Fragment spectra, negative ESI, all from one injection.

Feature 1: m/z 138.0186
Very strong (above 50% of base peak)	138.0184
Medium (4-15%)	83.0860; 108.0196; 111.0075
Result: Reads as inorganic or metal-containing ion. This scan alone may not settle the call. Estimated probability 0.78. RT 1.4 min. CE 21.5.

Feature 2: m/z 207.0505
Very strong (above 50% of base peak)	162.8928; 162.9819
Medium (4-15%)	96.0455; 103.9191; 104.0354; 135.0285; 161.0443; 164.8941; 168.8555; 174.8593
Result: Reads as inorganic or metal-containing ion. Estimated probability 0.80. The spectrum may be mixed. RT 1.4 min. CE 21.5.

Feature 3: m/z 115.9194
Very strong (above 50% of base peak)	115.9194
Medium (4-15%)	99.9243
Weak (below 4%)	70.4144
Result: Reads as inorganic or metal-containing ion. This scan alone may not settle the call. Estimated probability 0.78. RT 1.4 min. CE 21.5.

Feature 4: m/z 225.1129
Very strong (above 50% of base peak)	179.1069 [C11H15O2- (loss of CH2O2)]
Medium (4-15%)	225.1127 [C12H17O4- (precursor)]
Weak (below 4%)	180.1097; 181.1588; 192.8888; 205.1039
Result: Best ion formula, uncertain: C12H17O4-. This scan alone may not settle the call. Estimated probability 0.82. RT 1.4 min. CE 21.5.

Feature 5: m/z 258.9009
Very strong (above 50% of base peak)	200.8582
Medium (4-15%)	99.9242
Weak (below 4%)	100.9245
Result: Reads as inorganic or metal-containing ion. This scan alone may not settle the call. Estimated probability 0.78. RT 1.5 min. CE 21.5.

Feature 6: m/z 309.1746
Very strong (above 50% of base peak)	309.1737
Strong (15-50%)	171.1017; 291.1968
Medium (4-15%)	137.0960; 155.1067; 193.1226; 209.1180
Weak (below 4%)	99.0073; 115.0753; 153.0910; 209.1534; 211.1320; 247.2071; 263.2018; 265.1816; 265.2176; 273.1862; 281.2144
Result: Best ion formula, uncertain: C14H29O5S-. This spectrum alone may not be enough to confirm it. The spectrum may be mixed. RT 1.5 min. CE 21.5.

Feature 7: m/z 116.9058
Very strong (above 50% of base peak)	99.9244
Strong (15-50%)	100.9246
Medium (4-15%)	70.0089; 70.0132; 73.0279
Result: Reads as inorganic or metal-containing ion. This scan alone may not settle the call. Estimated probability 0.78. The spectrum may be mixed. RT 1.5 min. CE 21.5.

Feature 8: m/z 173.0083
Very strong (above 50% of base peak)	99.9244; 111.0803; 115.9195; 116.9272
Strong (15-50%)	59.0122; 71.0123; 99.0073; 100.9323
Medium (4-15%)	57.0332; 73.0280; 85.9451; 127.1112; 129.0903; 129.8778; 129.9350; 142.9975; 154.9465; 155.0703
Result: Best ion formula, uncertain: C6H5O6-. Some main peaks are unassigned, so the spectrum may be mixed. The spectrum may be mixed. RT 1.5 min. CE 21.5.

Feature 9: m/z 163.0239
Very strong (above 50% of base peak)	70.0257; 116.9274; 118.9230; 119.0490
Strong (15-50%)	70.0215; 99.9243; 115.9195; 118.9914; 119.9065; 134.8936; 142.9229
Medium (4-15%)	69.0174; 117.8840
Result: Reads as inorganic or metal-containing ion. Estimated probability 0.80. RT 1.5 min. CE 21.5.

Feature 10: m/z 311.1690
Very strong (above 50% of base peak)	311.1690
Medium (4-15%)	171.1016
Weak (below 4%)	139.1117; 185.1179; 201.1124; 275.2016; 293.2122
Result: Best ion formula, uncertain: C17H27O3S-. This scan alone may not settle the call. RT 1.5 min. CE 21.5.

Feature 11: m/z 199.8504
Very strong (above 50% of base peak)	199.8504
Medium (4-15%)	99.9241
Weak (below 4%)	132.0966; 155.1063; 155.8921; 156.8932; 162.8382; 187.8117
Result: Reads as inorganic or metal-containing ion. Estimated probability 0.80. RT 1.5 min. CE 21.5.

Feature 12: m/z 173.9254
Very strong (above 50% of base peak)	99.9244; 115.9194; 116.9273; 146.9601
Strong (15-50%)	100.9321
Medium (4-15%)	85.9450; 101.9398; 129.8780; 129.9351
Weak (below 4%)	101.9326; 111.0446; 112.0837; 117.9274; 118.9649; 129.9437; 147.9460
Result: Reads as inorganic or metal-containing ion. Estimated probability 0.80. RT 1.5 min. CE 21.5.

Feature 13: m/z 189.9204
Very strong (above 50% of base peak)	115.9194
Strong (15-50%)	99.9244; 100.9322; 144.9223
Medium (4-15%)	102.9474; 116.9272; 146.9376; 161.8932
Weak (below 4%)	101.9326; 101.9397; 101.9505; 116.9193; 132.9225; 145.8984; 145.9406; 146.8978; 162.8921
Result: Reads as inorganic or metal-containing ion. Estimated probability 0.80. RT 1.5 min. CE 21.5.

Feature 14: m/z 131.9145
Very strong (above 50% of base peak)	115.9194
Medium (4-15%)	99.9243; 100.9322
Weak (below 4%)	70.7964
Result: Reads as inorganic or metal-containing ion. This scan alone may not settle the call. Estimated probability 0.78. RT 1.5 min. CE 21.5.

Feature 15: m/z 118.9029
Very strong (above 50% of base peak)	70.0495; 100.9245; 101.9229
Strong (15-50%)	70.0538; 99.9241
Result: Reads as inorganic or metal-containing ion. Estimated probability 0.80. The spectrum may be mixed. RT 1.5 min. CE 21.5.

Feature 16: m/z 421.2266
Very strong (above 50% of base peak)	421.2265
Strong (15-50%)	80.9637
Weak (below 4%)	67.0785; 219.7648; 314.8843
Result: Best ion formula, uncertain: C20H37O7S-. RT 1.5 min. CE 21.5.

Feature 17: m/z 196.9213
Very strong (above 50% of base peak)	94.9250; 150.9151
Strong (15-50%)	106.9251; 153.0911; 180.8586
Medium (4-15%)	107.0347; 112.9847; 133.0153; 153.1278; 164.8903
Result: Reads as inorganic or metal-containing ion. Estimated probability 0.80. RT 1.5 min. CE 21.5.

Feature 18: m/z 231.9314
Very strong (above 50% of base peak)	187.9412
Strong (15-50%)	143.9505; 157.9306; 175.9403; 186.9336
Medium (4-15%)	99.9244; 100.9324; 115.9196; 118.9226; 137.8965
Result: Reads as inorganic or metal-containing ion. Estimated probability 0.80. RT 1.5 min. CE 21.5.

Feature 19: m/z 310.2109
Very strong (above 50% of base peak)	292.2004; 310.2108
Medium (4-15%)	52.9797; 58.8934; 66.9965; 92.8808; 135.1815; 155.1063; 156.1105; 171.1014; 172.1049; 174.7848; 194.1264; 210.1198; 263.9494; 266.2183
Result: The ion is C18H29O4-. The selected precursor is its M+1 isotope peak. RT 1.5 min. CE 21.5.

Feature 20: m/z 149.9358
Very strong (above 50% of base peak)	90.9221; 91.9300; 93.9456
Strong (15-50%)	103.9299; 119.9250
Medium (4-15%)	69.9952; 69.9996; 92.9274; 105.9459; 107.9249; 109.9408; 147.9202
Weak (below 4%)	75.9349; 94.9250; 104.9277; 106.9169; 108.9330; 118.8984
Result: Reads as inorganic or metal-containing ion. Estimated probability 0.80. RT 1.6 min. CE 21.5.

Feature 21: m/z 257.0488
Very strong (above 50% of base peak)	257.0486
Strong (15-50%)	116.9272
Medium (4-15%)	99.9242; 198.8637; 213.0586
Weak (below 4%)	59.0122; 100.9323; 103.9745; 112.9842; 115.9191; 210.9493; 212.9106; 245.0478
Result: Reads as inorganic or metal-containing ion. Estimated probability 0.80. RT 1.6 min. CE 21.5.

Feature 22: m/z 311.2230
Very strong (above 50% of base peak)	311.2230 [C18H31O4- (precursor)]
Strong (15-50%)	171.1017 [C9H15O3-]
Medium (4-15%)	201.1123 [C10H17O4-]; 293.2125 [C18H29O3- (loss of H2O)]
Weak (below 4%)	139.1116; 185.1170; 275.2014 [C18H27O2- (loss of 2 H2O)]
Result: C18H31O4-; most likely C18H32O4 as [M-H]-. No structure assigned. This scan alone may not settle the call. Estimated probability 0.92. The spectrum may be mixed. RT 1.6 min. CE 21.5.

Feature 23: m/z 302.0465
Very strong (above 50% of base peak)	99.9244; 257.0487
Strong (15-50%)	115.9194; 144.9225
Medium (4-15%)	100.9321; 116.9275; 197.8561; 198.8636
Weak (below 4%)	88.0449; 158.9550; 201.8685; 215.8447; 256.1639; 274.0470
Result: Reads as inorganic or metal-containing ion. Estimated probability 0.80. RT 1.6 min. CE 21.5.

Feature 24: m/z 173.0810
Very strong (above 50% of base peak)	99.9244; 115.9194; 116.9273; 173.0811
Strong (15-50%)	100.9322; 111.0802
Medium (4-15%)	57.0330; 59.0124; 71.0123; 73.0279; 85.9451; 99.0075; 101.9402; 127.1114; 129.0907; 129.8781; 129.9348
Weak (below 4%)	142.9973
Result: Reads as inorganic or metal-containing ion. Estimated probability 0.80. RT 1.6 min. CE 21.5.

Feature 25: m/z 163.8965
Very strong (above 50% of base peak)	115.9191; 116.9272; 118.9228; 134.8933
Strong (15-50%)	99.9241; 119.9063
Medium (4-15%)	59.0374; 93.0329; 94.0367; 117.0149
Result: Reads as inorganic or metal-containing ion. Estimated probability 0.80. RT 1.6 min. CE 21.5.

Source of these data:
Species: Solanum lycopersicum
Instrument: Thermo Q Exactive Plus Orbitrap
This injection: method: C30 reversed phase, negative mode; strain: Moneymaker; treatment: hypoxia (48 h waterlogging); extract: isopropanol/chloroform/methanol lipid extraction; material: roots; chromatography: Reversed phase; Thermo Accucore C30 (150 x 2.1mm,2.6um)
Project: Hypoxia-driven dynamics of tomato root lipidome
